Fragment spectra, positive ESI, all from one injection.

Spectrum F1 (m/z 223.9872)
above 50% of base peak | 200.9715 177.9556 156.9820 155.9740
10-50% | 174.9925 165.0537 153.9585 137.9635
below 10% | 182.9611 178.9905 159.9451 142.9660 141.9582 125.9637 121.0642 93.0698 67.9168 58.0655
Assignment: Likely inorganic or metal-containing ion. (p = 0.80). Eluted at 16.1 min.

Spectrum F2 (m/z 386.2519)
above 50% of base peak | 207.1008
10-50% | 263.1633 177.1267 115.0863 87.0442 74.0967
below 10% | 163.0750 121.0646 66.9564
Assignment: [M+NH4]+ of C20H32O6; best candidate, uncertain: Cc1cc(CCC(=O)OCCOCCOCCO)cc(C(C)(C)C)c1O. Likely class: Benzene and substituted derivatives. (p = 0.69). Eluted at 16.1 min.
Possible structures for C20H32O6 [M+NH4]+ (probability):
  Cc1cc(CCC(=O)OCCOCCOCCO)cc(C(C)(C)C)c1O, p=0.69
  something else, p=0.31
Peak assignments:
  87.0442 C4H7O2+
  121.0646 C8H9O+
  163.0750 C10H11O2+
  177.1267 C12H17O+
  207.1008 C12H15O3+

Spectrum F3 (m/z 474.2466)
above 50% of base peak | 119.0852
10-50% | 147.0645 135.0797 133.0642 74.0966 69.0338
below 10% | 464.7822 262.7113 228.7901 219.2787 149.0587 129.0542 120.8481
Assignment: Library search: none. Ranked ion formulas (unconfirmed): C26H36NO7+, score 0.80. Assuming C26H36NO7+: main product ions: 149.0587 C9H9O2+, 147.0645 C6H11O4+, 135.0797 C9H11O+, 133.0642 C9H9O+, 129.0542 C6H9O3+, 119.0852 C9H11+, 74.0966 C4H12N+, 69.0338 C4H5O+. Eluted at 16.2 min.

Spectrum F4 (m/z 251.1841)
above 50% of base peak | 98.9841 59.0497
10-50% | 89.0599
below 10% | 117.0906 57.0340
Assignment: The ion is C12H27O5+. Much of the strong signal is not assigned to this ion. Eluted at 16.3 min.

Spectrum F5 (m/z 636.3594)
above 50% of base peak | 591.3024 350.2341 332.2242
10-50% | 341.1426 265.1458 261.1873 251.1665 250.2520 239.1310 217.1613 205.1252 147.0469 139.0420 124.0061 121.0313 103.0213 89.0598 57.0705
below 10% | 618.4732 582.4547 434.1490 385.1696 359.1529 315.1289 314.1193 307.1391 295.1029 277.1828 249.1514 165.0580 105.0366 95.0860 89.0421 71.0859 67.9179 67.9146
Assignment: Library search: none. No formula scored well. Mass differences fit C2H7N to 591.3024. By mass alone: 95.0860 C7H11+, 89.0598 C4H9O2+, 71.0859 C5H11+. Often a marker: 89.0598 (polyethylene glycol unit); isomers are possible. Eluted at 16.3 min.

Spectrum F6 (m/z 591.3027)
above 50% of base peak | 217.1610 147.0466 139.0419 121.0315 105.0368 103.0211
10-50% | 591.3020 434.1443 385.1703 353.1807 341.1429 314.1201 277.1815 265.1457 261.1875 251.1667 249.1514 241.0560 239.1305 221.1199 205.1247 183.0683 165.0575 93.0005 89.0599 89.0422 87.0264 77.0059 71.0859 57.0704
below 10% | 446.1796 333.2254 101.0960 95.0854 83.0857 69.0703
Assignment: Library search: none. No formula scored well. By mass alone: 101.0960 C6H13O+, 95.0854 C7H11+, 89.0599 C4H9O2+, 83.0857 C6H11+, 71.0859 C5H11+, 69.0703 C5H9+, 57.0704 C4H9+. Often a marker: 89.0599 (polyethylene glycol unit); isomers are possible. Eluted at 16.3 min.

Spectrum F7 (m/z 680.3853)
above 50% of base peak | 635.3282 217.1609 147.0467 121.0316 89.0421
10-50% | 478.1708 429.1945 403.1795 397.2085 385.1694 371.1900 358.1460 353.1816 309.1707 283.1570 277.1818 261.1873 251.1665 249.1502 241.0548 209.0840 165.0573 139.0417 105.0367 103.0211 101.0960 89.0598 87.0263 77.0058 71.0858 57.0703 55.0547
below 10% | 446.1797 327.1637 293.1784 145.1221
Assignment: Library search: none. No formula scored well. Mass differences fit C2H7N to 635.3282. By mass alone: 145.1221 C8H17O2+, 101.0960 C6H13O+, 89.0598 C4H9O2+, 71.0858 C5H11+, 57.0703 C4H9+, 55.0547 C4H7+. Often a marker: 89.0598 (polyethylene glycol unit); isomers are possible. Eluted at 16.4 min.

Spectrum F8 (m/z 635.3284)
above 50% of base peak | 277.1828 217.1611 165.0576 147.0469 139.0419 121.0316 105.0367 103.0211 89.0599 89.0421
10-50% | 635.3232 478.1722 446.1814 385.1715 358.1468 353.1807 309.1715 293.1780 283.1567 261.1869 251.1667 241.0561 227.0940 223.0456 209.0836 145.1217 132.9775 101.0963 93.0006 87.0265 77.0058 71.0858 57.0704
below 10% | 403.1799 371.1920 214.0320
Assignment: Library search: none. No formula scored well. By mass alone: 145.1217 C8H17O2+, 101.0963 C6H13O+, 89.0599 C4H9O2+, 71.0858 C5H11+, 57.0704 C4H9+. Often a marker: 89.0599 (polyethylene glycol unit); isomers are possible. Eluted at 16.4 min.

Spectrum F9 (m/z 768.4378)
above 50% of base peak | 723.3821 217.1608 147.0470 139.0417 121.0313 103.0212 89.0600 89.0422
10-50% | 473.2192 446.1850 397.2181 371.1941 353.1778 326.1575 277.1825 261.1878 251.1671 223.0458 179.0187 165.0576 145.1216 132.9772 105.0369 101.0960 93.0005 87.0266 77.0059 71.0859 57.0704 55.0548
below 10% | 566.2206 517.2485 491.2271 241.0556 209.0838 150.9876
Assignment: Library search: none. No formula scored well. Mass differences fit C2H7N to 723.3821. By mass alone: 101.0960 C6H13O+, 89.0600 C4H9O2+, 71.0859 C5H11+. Often a marker: 89.0600 (polyethylene glycol unit); isomers are possible. Eluted at 16.4 min.

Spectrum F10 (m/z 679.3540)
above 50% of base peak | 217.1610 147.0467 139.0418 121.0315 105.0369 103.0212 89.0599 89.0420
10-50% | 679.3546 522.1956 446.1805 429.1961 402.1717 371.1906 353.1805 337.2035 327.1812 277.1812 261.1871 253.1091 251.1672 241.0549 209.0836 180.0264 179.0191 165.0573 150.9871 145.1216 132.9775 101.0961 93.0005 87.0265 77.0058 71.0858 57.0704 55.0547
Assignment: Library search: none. No formula scored well. By mass alone: 101.0961 C6H13O+, 89.0599 C4H9O2+, 71.0858 C5H11+, 57.0704 C4H9+, 55.0547 C4H7+. Often a marker: 89.0599 (polyethylene glycol unit); isomers are possible. Eluted at 16.5 min.

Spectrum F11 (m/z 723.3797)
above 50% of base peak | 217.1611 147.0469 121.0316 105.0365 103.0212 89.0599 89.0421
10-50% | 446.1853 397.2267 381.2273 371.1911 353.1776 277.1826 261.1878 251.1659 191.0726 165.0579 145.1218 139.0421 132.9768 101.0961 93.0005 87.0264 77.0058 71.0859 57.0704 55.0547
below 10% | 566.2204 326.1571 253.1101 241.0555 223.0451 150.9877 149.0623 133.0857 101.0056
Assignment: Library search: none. No formula scored well. By mass alone: 145.1218 C8H17O2+, 133.0857 C6H13O3+, 101.0961 C6H13O+, 89.0599 C4H9O2+, 71.0859 C5H11+, 57.0704 C4H9+, 55.0547 C4H7+. Often a marker: 89.0599 (polyethylene glycol unit); isomers are possible. Eluted at 16.5 min.

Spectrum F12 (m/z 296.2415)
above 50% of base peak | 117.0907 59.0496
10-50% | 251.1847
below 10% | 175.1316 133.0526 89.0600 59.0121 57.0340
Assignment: Likely formula C14H30O5 ([M+NH4]+, ion C14H34NO5+). (p = 0.71). Eluted at 16.5 min.
Possible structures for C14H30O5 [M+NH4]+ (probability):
  CCOCC(C)OCC(C)OCC(C)OCC(C)O, p=0.27
  2-[2-[2-(2-ethoxypropoxy)propoxy]propoxy]propan-1-ol, CCOC(C)COC(C)COC(C)COC(C)CO, p=0.08
  CCOCCCOCCCOCCCOCCCO (in silico), p=0.03
  something else, p=0.62
Peak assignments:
  57.0340 C3H5O+
  59.0496 C3H7O+
  89.0600 C4H9O2+
  117.0907 C6H13O2+
  251.1847 C12H27O5+ (loss of C2H7N)

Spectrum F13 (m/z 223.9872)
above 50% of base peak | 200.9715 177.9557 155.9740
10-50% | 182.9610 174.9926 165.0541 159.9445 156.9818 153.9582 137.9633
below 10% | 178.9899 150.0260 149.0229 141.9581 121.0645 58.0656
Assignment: Likely inorganic or metal-containing ion. (p = 0.80). Eluted at 16.6 min.

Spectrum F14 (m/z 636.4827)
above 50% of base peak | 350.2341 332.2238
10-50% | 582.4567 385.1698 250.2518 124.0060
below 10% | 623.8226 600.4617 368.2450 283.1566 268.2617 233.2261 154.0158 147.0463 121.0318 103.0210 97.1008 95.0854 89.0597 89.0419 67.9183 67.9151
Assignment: Best ion formula, uncertain: C34H70NO7S+. (p = 0.55). Eluted at 16.7 min.
Peak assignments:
  89.0419 C4H9S+
  103.0210 C4H7OS+
  121.0318 C4H9O2S+
  124.0060 C2H6NO3S+
  250.2518 C17H32N+
  332.2238 C17H34NO3S+
  350.2341 C17H36NO4S+

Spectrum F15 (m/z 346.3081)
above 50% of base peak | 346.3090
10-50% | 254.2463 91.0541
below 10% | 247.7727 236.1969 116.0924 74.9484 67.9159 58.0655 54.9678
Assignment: The ion is C23H40NO+. Eluted at 16.8 min.

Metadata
Source: Aquimarina amphilecti
Acquired on: Q Exactive Plus
Preparation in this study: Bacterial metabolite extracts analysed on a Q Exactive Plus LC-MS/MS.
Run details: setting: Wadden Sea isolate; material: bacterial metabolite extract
Dataset: microbeMASST submission MPI Bremen
Keywords: Bacteria, Metabolite extract
